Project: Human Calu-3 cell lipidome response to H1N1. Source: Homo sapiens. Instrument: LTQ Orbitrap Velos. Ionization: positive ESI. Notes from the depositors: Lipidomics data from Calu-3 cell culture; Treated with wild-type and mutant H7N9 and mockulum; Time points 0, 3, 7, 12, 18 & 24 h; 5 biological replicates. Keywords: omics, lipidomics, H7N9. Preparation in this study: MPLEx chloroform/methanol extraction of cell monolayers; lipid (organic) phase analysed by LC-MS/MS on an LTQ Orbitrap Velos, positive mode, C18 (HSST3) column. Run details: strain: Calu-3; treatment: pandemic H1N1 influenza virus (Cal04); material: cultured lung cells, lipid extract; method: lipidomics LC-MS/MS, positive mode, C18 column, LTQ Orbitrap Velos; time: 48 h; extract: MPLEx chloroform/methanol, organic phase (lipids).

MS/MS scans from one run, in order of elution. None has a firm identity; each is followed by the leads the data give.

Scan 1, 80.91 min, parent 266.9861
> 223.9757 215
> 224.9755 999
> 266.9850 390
Reads as inorganic or metal-containing ion. Confidence 0.80.

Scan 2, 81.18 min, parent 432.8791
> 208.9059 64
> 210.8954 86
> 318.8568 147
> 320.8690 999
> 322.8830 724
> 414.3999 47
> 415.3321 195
Reads as inorganic or metal-containing ion. A better scan would help confirm this. Confidence 0.76.

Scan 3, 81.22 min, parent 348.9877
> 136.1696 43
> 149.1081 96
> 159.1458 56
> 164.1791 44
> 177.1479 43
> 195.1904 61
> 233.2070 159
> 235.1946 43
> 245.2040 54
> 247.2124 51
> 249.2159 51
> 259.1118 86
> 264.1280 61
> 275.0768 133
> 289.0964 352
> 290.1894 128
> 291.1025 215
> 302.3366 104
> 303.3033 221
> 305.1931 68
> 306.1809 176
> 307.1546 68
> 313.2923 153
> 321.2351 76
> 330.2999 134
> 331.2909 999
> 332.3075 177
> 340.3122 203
Reads as inorganic or metal-containing ion. A better scan would help confirm this. Confidence 0.78.

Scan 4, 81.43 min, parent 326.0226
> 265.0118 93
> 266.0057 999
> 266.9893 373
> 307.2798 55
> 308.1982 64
Reads as inorganic or metal-containing ion. A better scan would help confirm this. Confidence 0.78.

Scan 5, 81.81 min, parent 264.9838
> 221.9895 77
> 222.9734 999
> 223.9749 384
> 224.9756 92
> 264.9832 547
Reads as inorganic or metal-containing ion. Confidence 0.80.

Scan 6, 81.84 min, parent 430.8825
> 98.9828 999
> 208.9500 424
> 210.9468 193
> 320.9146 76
Reads as inorganic or metal-containing ion. Confidence 0.80.

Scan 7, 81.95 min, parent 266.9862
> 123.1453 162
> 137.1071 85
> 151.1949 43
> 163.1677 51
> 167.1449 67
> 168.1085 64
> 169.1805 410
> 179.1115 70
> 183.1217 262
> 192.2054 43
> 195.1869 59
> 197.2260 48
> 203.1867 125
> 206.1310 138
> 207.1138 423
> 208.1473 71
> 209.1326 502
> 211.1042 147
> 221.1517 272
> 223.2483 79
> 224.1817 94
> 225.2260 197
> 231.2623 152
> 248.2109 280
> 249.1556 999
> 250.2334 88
Reads as inorganic or metal-containing ion. A better scan would help confirm this. Confidence 0.78.

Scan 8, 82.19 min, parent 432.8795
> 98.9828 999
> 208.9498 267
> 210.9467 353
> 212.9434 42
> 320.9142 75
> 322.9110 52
Reads as inorganic or metal-containing ion. Confidence 0.80.
